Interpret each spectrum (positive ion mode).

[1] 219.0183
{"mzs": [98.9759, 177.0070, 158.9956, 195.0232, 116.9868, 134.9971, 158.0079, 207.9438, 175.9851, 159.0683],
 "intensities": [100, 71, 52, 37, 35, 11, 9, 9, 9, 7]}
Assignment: Reads as metal adduct ion. Elutes at 2.2 min.

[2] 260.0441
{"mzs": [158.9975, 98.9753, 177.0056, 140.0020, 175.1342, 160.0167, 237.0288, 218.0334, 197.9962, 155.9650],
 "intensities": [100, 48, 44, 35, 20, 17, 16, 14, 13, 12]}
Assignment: Reads as calcium adduct ion (CaC8H14NO6+). This scan alone may not settle the call. Elutes at 2.2 min.

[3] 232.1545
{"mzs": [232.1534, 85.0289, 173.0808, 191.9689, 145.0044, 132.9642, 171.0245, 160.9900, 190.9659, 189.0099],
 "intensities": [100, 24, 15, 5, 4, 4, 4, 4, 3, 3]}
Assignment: The ion is C11H22NO4+. Elutes at 2.2 min.

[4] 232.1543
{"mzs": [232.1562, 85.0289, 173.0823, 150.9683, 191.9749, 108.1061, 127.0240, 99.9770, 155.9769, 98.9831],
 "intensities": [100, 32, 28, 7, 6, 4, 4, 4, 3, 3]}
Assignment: Fragments with one fitting formula: 173.0823 C9H9N4+, 85.0289 C4H5O2+. Elutes at 2.3 min.

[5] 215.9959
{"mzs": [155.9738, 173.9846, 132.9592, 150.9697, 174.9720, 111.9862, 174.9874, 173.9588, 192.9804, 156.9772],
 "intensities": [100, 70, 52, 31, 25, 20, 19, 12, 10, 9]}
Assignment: Reads as inorganic or metal-containing ion. Elutes at 2.3 min.

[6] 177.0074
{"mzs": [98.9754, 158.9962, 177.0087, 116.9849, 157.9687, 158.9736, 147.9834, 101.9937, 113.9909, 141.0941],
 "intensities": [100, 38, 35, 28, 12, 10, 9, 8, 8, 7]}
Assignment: Reads as inorganic or metal-containing ion. Elutes at 2.3 min.

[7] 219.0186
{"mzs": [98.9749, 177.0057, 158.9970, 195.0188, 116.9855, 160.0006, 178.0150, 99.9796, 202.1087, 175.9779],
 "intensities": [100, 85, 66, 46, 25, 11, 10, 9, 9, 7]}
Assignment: Reads as metal adduct ion. Elutes at 2.3 min.

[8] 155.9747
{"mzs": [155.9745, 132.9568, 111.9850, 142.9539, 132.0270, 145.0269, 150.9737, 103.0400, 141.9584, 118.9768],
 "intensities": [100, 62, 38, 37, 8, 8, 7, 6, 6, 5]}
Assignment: Reads as inorganic or metal-containing ion. Elutes at 2.3 min.

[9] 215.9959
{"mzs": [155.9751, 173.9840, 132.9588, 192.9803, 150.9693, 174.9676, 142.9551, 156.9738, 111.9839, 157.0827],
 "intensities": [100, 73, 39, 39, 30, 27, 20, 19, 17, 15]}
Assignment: Reads as inorganic or metal-containing ion. Elutes at 2.3 min.

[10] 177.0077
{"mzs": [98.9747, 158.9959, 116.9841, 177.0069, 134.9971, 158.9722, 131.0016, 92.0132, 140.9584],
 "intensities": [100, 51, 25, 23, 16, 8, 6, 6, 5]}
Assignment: Reads as inorganic or metal-containing ion. Elutes at 2.3 min.

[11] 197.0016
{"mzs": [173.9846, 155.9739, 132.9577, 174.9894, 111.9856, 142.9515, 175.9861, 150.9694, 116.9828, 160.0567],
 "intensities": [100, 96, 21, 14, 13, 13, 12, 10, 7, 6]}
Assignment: Reads as inorganic or metal-containing ion. Elutes at 2.3 min.

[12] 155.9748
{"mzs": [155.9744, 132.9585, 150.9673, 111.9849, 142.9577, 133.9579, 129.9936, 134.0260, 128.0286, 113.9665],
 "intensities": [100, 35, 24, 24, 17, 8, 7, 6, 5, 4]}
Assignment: Reads as inorganic or metal-containing ion. Elutes at 2.3 min.

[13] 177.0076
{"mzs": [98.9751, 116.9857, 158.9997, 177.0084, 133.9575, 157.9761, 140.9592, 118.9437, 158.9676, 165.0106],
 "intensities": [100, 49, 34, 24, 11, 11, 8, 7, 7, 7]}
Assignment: Reads as inorganic or metal-containing ion. Elutes at 2.3 min.

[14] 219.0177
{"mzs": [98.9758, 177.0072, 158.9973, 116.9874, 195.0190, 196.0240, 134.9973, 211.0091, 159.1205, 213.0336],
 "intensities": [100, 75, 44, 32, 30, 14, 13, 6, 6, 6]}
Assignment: Reads as metal adduct ion. Elutes at 2.3 min.

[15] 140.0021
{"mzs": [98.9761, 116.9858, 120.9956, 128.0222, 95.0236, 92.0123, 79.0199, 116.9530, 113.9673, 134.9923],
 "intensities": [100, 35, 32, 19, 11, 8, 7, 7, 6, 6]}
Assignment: Reads as inorganic or metal-containing ion. Elutes at 2.3 min.

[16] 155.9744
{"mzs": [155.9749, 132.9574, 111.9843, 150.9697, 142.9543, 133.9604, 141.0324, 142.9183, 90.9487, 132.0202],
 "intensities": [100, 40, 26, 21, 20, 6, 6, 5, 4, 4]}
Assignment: Reads as inorganic or metal-containing ion. Elutes at 2.3 min.

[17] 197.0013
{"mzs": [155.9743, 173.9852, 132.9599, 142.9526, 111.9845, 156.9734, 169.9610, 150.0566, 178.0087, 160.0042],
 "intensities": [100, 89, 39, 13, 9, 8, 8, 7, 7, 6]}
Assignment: Reads as inorganic or metal-containing ion. Elutes at 2.3 min.

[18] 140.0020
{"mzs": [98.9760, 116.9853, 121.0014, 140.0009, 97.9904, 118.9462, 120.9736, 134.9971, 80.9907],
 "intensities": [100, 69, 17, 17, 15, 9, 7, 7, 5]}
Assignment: Reads as inorganic or metal-containing ion. Elutes at 2.3 min.

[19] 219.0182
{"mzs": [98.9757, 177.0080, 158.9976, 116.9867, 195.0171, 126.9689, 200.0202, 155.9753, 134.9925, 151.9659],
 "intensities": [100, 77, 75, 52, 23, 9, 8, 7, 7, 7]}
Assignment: Reads as metal adduct ion. Elutes at 2.3 min.

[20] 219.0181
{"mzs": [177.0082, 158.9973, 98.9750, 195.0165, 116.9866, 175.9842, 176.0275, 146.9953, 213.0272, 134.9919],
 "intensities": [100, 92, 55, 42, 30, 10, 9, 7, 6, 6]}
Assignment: Reads as metal adduct ion. Elutes at 2.4 min.

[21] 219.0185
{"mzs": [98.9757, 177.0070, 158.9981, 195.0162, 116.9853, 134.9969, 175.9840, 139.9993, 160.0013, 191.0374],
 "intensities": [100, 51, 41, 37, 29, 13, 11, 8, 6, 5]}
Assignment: Reads as metal adduct ion. Elutes at 2.4 min.

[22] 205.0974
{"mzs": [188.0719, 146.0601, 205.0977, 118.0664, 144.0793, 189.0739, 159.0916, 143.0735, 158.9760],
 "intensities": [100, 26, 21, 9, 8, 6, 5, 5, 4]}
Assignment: The ion is C11H13N2O2+. This scan alone may not settle the call. Elutes at 2.4 min.

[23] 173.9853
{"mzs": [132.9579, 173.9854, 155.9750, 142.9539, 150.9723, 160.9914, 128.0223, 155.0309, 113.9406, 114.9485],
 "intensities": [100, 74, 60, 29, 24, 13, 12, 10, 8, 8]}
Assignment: Reads as inorganic or metal-containing ion. Elutes at 2.5 min.

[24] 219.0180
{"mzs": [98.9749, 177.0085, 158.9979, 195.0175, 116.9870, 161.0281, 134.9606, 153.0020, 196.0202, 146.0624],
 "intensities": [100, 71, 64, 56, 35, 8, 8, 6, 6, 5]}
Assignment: Reads as metal adduct ion. Elutes at 2.5 min.

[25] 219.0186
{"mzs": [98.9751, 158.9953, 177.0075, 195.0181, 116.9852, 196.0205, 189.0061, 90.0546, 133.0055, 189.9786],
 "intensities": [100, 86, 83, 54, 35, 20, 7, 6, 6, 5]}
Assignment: Reads as metal adduct ion. Elutes at 2.5 min.

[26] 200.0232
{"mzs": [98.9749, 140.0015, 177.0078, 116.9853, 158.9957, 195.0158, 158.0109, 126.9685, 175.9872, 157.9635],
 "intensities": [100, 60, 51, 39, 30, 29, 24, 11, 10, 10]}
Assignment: Reads as calcium adduct ion (CaC6H10NO4+). Elutes at 2.5 min.

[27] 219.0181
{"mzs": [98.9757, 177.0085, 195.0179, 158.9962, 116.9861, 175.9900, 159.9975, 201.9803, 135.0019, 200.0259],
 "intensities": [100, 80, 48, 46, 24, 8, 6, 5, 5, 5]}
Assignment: Reads as metal adduct ion. Elutes at 2.5 min.

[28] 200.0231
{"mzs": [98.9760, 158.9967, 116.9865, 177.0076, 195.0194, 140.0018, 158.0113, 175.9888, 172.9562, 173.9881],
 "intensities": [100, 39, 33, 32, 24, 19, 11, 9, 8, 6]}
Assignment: Reads as calcium adduct ion (CaC6H10NO4+). Elutes at 2.5 min.

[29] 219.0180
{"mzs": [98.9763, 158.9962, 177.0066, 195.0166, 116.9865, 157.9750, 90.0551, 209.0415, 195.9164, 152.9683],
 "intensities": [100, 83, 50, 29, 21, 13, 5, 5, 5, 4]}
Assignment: Reads as metal adduct ion. Elutes at 2.5 min.

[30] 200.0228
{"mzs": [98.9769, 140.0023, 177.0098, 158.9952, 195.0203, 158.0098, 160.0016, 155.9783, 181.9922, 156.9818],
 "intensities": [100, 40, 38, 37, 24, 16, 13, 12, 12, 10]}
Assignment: Reads as calcium adduct ion (CaC6H10NO4+). Elutes at 2.5 min.

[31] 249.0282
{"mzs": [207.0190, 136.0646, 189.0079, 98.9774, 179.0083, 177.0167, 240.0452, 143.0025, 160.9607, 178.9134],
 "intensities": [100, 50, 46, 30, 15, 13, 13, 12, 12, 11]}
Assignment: Losses from the precursor: C2H4O2 to 189.0079. Candidate ion formulas, none certain: C5H15O7P2+ (score 0.13, explains 42%). Elutes at 2.5 min.

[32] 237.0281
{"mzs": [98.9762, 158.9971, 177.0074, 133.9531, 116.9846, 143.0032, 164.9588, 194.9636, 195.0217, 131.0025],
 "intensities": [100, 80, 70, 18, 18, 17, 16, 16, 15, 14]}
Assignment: Losses from the precursor: C2H4O2 to 177.0074. Elutes at 2.7 min.

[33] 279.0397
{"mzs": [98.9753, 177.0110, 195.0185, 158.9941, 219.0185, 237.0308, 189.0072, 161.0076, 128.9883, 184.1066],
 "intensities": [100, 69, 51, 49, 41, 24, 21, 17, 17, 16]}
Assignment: Losses from the precursor: C2H4O2 to 219.0185, C6H12O6 to 98.9753. Elutes at 2.7 min.

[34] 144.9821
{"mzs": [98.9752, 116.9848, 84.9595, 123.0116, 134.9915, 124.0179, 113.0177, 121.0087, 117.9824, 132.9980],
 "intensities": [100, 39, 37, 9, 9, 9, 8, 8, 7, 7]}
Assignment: Reads as inorganic or metal-containing ion. Elutes at 2.7 min.

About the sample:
Species: Mus musculus
Acquired on: Bruker impact HD (Q-TOF)
Study design: Maternal and fetal metabolites of pregnant mice at embryonic day 16.5 were profiled by LC-MS.
Time: embryonic day 16.5
Study: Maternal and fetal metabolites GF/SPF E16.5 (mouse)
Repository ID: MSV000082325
